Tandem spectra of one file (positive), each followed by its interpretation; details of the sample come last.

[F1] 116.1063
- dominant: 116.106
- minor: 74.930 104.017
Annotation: Ion formula probably C6H14NO+. This scan alone may not settle the call. Retention time: 112 s.

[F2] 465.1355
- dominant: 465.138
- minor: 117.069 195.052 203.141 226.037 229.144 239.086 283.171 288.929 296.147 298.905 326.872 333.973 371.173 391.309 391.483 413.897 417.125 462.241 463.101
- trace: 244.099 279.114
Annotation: Fragments with one fitting formula: 117.069 C9H9+. No formula scored well. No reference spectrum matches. Retention time: 129 s.

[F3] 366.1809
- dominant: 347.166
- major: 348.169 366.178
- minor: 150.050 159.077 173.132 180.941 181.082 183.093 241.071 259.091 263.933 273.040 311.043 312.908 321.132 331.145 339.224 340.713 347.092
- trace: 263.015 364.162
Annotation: Ion formula probably C21H24N3O3+. Retention time: 134 s.

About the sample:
Organism or sample type: Homo sapiens
Instrument: maXis
Study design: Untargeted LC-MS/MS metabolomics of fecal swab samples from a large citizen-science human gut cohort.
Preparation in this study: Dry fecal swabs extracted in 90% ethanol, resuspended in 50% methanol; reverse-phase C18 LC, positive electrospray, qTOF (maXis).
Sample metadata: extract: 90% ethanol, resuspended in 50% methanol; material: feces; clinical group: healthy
Data set: AmericanGut3K dataset
Repository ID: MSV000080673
